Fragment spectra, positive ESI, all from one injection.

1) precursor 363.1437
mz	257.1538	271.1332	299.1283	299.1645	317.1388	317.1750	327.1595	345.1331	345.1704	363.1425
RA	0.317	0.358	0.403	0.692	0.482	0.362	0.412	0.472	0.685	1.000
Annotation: Ion formula C19H23O7+; adduct and structure open. RT = 349 s.
Assigned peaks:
  m/z 257.1538 C17H21O2+
  m/z 271.1332 C17H19O3+ loss of C2H4O4
  m/z 299.1283 C18H19O4+ loss of CH2O2 + H2O
  m/z 317.1388 C18H21O5+ loss of CH2O2
  m/z 345.1331 C19H21O6+ loss of H2O
  m/z 363.1425 C19H23O7+ precursor

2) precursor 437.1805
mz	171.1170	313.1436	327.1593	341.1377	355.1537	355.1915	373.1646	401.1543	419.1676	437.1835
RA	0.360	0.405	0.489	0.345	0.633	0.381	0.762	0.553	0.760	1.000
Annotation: Likely formula C22H28O9 ([M+H]+, ion C22H29O9+). RT = 350 s.
Assigned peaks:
  m/z 171.1170 C13H15+
  m/z 313.1436 C19H21O4+
  m/z 327.1593 C20H23O4+
  m/z 341.1377 C20H21O5+ loss of C2H8O4
  m/z 355.1537 C21H23O5+ loss of CH6O4
  m/z 373.1646 C21H25O6+ loss of CH2O2 + H2O
  m/z 437.1835 C22H29O9+ precursor

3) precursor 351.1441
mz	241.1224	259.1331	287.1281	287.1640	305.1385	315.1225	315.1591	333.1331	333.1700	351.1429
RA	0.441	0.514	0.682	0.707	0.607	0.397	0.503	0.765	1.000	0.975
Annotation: Likely formula C18H22O7 ([M+H]+, ion C18H23O7+). RT = 351 s.
Assigned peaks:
  m/z 241.1224 C16H17O2+
  m/z 259.1331 C16H19O3+ loss of C2H4O4
  m/z 287.1281 C17H19O4+ loss of CH2O2 + H2O
  m/z 305.1385 C17H21O5+ loss of CH2O2
  m/z 315.1225 C18H19O5+ loss of 2 H2O
  m/z 333.1331 C18H21O6+ loss of H2O
  m/z 351.1429 C18H23O7+ precursor

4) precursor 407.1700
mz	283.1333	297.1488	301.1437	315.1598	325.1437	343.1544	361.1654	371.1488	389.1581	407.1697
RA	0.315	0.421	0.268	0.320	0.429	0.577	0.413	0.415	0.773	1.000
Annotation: Likely formula C21H26O8 ([M+H]+, ion C21H27O8+). RT = 353 s.
Assigned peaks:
  m/z 283.1333 C18H19O3+
  m/z 297.1488 C19H21O3+
  m/z 301.1437 C18H21O4+
  m/z 315.1598 C19H23O4+ loss of C2H4O4
  m/z 325.1437 C20H21O4+ loss of CH6O4
  m/z 343.1544 C20H23O5+ loss of CH2O2 + H2O
  m/z 361.1654 C20H25O6+ loss of CH2O2
  m/z 371.1488 C21H23O6+ loss of 2 H2O
  m/z 407.1697 C21H27O8+ precursor

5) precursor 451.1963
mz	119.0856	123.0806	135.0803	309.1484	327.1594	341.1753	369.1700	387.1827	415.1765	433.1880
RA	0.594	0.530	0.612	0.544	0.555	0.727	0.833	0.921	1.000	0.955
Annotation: Likely formula C23H30O9 ([M+H]+, ion C23H31O9+). RT = 358 s.
Assigned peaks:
  m/z 119.0856 C9H11+
  m/z 123.0806 C8H11O+
  m/z 135.0803 C9H11O+
  m/z 309.1484 C20H21O3+
  m/z 327.1594 C20H23O4+
  m/z 341.1753 C21H25O4+
  m/z 369.1700 C22H25O5+ loss of CH6O4
  m/z 415.1765 C23H27O7+ loss of 2 H2O

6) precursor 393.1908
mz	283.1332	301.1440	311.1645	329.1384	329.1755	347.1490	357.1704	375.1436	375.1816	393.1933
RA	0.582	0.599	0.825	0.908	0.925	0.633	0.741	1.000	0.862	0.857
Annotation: Likely formula C21H28O7 ([M+H]+, ion C21H29O7+). RT = 361 s.
Assigned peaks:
  m/z 283.1332 C18H19O3+
  m/z 301.1440 C18H21O4+ loss of C3H8O3
  m/z 311.1645 C20H23O3+ loss of CH6O4
  m/z 329.1384 C19H21O5+ loss of C2H8O2
  m/z 329.1755 C20H25O4+ loss of CH2O2 + H2O
  m/z 347.1490 C19H23O6+ loss of C2H6O
  m/z 357.1704 C21H25O5+ loss of 2 H2O
  m/z 375.1816 C21H27O6+ loss of H2O
  m/z 393.1933 C21H29O7+ precursor

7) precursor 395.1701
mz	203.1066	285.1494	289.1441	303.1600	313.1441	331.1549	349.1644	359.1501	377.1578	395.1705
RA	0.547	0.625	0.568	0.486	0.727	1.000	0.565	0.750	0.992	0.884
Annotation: Likely formula C20H26O8 ([M+H]+, ion C20H27O8+). RT = 362 s.
Assigned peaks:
  m/z 203.1066 C13H15O2+
  m/z 285.1494 C18H21O3+
  m/z 289.1441 C17H21O4+
  m/z 303.1600 C18H23O4+ loss of C2H4O4
  m/z 313.1441 C19H21O4+ loss of CH6O4
  m/z 331.1549 C19H23O5+ loss of CH2O2 + H2O
  m/z 349.1644 C19H25O6+ loss of CH2O2
  m/z 359.1501 C20H23O6+ loss of 2 H2O
  m/z 395.1705 C20H27O8+ precursor

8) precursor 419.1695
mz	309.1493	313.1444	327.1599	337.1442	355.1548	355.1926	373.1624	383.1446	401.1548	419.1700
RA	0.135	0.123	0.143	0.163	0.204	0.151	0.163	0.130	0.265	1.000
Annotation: Best ion formula, uncertain: C22H27O8+. RT = 362 s.
Assigned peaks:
  m/z 309.1493 C20H21O3+
  m/z 313.1444 C19H21O4+
  m/z 327.1599 C20H23O4+ loss of C2H4O4
  m/z 337.1442 C21H21O4+ loss of CH6O4
  m/z 355.1548 C21H23O5+ loss of CH2O2 + H2O
  m/z 419.1700 C22H27O8+ precursor

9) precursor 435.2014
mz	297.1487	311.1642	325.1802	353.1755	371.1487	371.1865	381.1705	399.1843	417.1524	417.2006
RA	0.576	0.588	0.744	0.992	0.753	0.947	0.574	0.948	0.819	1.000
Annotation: Best ion formula, uncertain: C23H31O8+. RT = 362 s.
Assigned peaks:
  m/z 297.1487 C19H21O3+
  m/z 311.1642 C20H23O3+
  m/z 325.1802 C21H25O3+
  m/z 353.1755 C22H25O4+ loss of CH6O4
  m/z 371.1487 C21H23O6+ loss of C2H8O2
  m/z 371.1865 C22H27O5+ loss of CH2O2 + H2O
  m/z 381.1705 C23H25O5+ loss of 3 H2O

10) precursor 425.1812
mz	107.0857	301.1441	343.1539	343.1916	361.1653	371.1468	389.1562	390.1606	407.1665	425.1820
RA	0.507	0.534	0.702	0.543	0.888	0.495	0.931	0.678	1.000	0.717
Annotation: Likely formula C21H28O9 ([M+H]+, ion C21H29O9+). RT = 370 s.
Assigned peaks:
  m/z 107.0857 C8H11+
  m/z 301.1441 C18H21O4+
  m/z 343.1539 C20H23O5+ loss of CH6O4
  m/z 361.1653 C20H25O6+ loss of CH2O2 + H2O
  m/z 425.1820 C21H29O9+ precursor

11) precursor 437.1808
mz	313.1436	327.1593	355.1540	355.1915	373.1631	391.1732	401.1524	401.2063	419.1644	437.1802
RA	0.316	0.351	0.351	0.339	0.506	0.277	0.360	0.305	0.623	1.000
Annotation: Likely formula C22H28O9 ([M+H]+, ion C22H29O9+). This scan alone may not settle the call. RT = 372 s.
Assigned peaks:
  m/z 313.1436 C19H21O4+
  m/z 327.1593 C20H23O4+
  m/z 355.1540 C21H23O5+ loss of CH6O4
  m/z 437.1802 C22H29O9+ precursor

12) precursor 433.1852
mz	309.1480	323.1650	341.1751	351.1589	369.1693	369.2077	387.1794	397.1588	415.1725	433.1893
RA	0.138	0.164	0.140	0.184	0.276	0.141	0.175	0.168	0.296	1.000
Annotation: Precursor loses CH2O2 to 387.1794, CH2O2 + H2O to 369.1693. RT = 394 s

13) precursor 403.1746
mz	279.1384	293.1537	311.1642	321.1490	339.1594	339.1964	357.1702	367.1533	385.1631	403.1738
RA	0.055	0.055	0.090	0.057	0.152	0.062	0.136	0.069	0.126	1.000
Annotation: Ion formula C22H27O7+; adduct and structure open. This scan alone may not settle the call. RT = 394 s.
Assigned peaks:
  m/z 279.1384 C19H19O2+
  m/z 293.1537 C20H21O2+
  m/z 311.1642 C20H23O3+ loss of C2H4O4
  m/z 321.1490 C21H21O3+ loss of CH6O4
  m/z 339.1594 C21H23O4+ loss of CH2O2 + H2O
  m/z 357.1702 C21H25O5+ loss of CH2O2
  m/z 367.1533 C22H23O5+ loss of 2 H2O
  m/z 403.1738 C22H27O7+ precursor

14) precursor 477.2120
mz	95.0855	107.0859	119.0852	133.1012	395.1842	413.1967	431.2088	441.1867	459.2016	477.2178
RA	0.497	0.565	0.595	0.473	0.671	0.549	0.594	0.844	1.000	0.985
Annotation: Likely formula C25H32O9 ([M+H]+, ion C25H33O9+). RT = 395 s.
Assigned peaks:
  m/z 95.0855 C7H11+
  m/z 107.0859 C8H11+
  m/z 119.0852 C9H11+
  m/z 133.1012 C10H13+
  m/z 413.1967 C24H29O6+ loss of CH2O2 + H2O
  m/z 459.2016 C25H31O8+ loss of H2O
  m/z 477.2178 C25H33O9+ precursor

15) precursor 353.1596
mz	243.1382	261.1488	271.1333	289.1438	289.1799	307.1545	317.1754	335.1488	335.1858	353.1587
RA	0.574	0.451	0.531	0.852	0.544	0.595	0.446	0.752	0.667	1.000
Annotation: Likely formula C18H24O7 ([M+H]+, ion C18H25O7+). RT = 398 s.
Assigned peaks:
  m/z 243.1382 C16H19O2+
  m/z 261.1488 C16H21O3+ loss of C2H4O4
  m/z 271.1333 C17H19O3+ loss of CH6O4
  m/z 289.1438 C17H21O4+ loss of CH2O2 + H2O
  m/z 307.1545 C17H23O5+ loss of CH2O2
  m/z 335.1488 C18H23O6+ loss of H2O
  m/z 353.1587 C18H25O7+ precursor

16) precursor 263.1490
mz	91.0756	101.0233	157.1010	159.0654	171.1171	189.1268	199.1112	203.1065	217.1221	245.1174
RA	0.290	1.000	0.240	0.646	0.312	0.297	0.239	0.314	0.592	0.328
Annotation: Likely formula C12H22O6 ([M+H]+, ion C12H23O6+). RT = 401 s

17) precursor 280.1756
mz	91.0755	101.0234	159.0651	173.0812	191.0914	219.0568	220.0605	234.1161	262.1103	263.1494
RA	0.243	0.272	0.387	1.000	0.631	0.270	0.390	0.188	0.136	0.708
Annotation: Likely formula C12H22O6 ([M+NH4]+, ion C12H26NO6+). RT = 401 s

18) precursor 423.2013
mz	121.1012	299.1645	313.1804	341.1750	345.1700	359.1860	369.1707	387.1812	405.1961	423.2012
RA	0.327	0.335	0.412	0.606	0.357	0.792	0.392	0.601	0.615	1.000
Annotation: Best ion formula, uncertain: C22H31O8+. RT = 402 s.
Assigned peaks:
  m/z 121.1012 C9H13+
  m/z 299.1645 C19H23O3+
  m/z 313.1804 C20H25O3+
  m/z 341.1750 C21H25O4+ loss of CH6O4
  m/z 345.1700 C20H25O5+ loss of C2H6O3
  m/z 359.1860 C21H27O5+ loss of CH2O2 + H2O
  m/z 369.1707 C22H25O5+ loss of 3 H2O
  m/z 387.1812 C22H27O6+ loss of 2 H2O
  m/z 423.2012 C22H31O8+ precursor

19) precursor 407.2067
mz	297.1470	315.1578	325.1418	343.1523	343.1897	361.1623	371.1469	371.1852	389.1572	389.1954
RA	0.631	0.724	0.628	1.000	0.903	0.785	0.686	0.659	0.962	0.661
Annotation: Likely formula C22H30O7 ([M+H]+, ion C22H31O7+). This scan alone may not settle the call. RT = 404 s.
Assigned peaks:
  m/z 343.1897 C21H27O4+ loss of CH2O2 + H2O
  m/z 371.1852 C22H27O5+ loss of 2 H2O
  m/z 389.1954 C22H29O6+ loss of H2O

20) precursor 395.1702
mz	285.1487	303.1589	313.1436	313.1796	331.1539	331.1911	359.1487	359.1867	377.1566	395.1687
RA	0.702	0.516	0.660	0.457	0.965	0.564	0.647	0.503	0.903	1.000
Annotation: Likely formula C20H26O8 ([M+H]+, ion C20H27O8+). RT = 407 s.
Assigned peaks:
  m/z 285.1487 C18H21O3+
  m/z 303.1589 C18H23O4+ loss of C2H4O4
  m/z 313.1436 C19H21O4+ loss of CH6O4
  m/z 331.1539 C19H23O5+ loss of CH2O2 + H2O
  m/z 359.1487 C20H23O6+ loss of 2 H2O
  m/z 395.1687 C20H27O8+ precursor

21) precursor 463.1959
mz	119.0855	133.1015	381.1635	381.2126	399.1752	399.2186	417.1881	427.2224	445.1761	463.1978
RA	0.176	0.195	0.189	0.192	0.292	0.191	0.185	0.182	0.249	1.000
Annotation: Best ion formula, uncertain: C24H31O9+. RT = 411 s.
Assigned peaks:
  m/z 119.0855 C9H11+
  m/z 133.1015 C10H13+
  m/z 463.1978 C24H31O9+ precursor

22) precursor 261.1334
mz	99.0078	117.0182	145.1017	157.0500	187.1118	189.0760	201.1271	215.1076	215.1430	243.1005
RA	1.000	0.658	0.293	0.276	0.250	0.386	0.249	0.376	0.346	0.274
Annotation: Ion formula C12H21O6+; adduct and structure open. This scan alone may not settle the call. RT = 411 s

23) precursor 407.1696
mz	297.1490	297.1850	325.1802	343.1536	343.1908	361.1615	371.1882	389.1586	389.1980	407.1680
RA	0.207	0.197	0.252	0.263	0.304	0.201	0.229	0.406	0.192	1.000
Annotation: Likely formula C21H26O8 ([M+H]+, ion C21H27O8+). RT = 413 s.
Assigned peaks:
  m/z 297.1490 C19H21O3+
  m/z 343.1536 C20H23O5+ loss of CH2O2 + H2O
  m/z 389.1586 C21H25O7+ loss of H2O
  m/z 407.1680 C21H27O8+ precursor

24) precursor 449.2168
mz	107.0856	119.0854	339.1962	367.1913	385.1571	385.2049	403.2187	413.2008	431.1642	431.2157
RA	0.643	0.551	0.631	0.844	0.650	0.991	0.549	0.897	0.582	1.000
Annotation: Best ion formula, uncertain: C24H33O8+. RT = 415 s.
Assigned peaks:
  m/z 107.0856 C8H11+
  m/z 119.0854 C9H11+
  m/z 339.1962 C22H27O3+
  m/z 367.1913 C23H27O4+ loss of CH6O4

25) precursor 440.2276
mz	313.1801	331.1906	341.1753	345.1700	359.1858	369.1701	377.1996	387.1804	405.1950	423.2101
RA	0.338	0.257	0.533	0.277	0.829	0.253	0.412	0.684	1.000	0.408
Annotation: Likely formula C22H30O8 ([M+NH4]+, ion C22H34NO8+). RT = 419 s.
Assigned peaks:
  m/z 313.1801 C20H25O3+
  m/z 331.1906 C20H27O4+
  m/z 341.1753 C21H25O4+ loss of CH9NO4
  m/z 345.1700 C20H25O5+ loss of C2H9NO3
  m/z 359.1858 C21H27O5+ loss of CH7NO3
  m/z 369.1701 C22H25O5+ loss of H9NO3
  m/z 387.1804 C22H27O6+ loss of 2 H2O + NH3

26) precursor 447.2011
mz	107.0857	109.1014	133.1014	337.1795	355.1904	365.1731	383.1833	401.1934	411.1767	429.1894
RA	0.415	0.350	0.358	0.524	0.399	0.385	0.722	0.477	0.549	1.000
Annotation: Fragments with one fitting formula: 133.1014 C10H13+, 109.1014 C8H13+, 107.0857 C8H11+. RT = 421 s

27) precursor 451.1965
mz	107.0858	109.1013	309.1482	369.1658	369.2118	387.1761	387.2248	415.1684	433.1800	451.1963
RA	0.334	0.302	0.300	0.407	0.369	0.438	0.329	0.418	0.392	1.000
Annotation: Likely formula C23H30O9 ([M+H]+, ion C23H31O9+). RT = 422 s.
Assigned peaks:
  m/z 107.0858 C8H11+
  m/z 109.1013 C8H13+
  m/z 309.1482 C20H21O3+
  m/z 451.1963 C23H31O9+ precursor

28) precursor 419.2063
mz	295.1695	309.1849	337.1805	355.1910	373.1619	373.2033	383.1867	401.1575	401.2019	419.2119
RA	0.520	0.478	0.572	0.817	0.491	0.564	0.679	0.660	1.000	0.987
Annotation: Best ion formula, uncertain: C23H31O7+. RT = 424 s.
Assigned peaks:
  m/z 295.1695 C20H23O2+
  m/z 309.1849 C21H25O2+
  m/z 337.1805 C22H25O3+ loss of CH6O4
  m/z 355.1910 C22H27O4+ loss of CH2O2 + H2O
  m/z 383.1867 C23H27O5+ loss of 2 H2O

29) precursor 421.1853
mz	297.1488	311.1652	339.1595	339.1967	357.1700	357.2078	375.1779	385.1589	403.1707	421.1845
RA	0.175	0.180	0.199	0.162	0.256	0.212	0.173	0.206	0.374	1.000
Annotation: Best ion formula, uncertain: C22H29O8+. RT = 439 s.
Assigned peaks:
  m/z 297.1488 C19H21O3+
  m/z 311.1652 C20H23O3+
  m/z 339.1595 C21H23O4+ loss of CH6O4
  m/z 357.1700 C21H25O5+ loss of CH2O2 + H2O
  m/z 421.1845 C22H29O8+ precursor

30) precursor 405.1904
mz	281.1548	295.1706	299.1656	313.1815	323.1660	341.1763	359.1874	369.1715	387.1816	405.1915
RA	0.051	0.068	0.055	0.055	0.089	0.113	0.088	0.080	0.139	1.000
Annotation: Likely formula C22H28O7 ([M+H]+, ion C22H29O7+). RT = 440 s

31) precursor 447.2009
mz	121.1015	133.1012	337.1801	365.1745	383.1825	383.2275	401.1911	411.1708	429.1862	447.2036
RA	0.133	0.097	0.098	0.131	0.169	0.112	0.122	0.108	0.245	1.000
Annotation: Ion formula C24H31O8+; adduct and structure open. RT = 445 s.
Assigned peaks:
  m/z 121.1015 C9H13+
  m/z 133.1012 C10H13+
  m/z 337.1801 C22H25O3+
  m/z 365.1745 C23H25O4+ loss of CH6O4
  m/z 447.2036 C24H31O8+ precursor

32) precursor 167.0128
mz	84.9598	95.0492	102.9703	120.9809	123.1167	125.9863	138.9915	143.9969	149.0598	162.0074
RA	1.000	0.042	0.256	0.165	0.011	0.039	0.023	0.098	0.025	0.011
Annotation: Likely inorganic or metal-containing ion. RT = 446 s

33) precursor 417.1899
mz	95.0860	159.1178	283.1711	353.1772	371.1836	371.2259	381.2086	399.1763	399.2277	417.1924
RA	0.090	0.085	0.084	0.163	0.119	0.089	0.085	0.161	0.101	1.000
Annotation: Best ion formula, uncertain: C23H29O7+. This scan alone may not settle the call. RT = 459 s

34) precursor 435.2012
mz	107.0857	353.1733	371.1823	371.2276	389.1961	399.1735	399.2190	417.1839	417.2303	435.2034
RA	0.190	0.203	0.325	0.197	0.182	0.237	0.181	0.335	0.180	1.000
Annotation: Ion formula C23H31O8+; adduct and structure open. RT = 463 s.
Assigned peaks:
  m/z 107.0857 C8H11+
  m/z 389.1961 C22H29O6+ loss of CH2O2
  m/z 435.2034 C23H31O8+ precursor

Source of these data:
Source given for the study: environmental samples
Instrument: Q Exactive
Preparation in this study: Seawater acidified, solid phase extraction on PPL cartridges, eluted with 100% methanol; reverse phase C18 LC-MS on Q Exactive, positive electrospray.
Extract: solid phase extraction (PPL), methanol
Method: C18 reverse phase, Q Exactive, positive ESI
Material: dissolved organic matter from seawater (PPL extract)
Dataset: Lab ETNP 2017 and 2018
MassIVE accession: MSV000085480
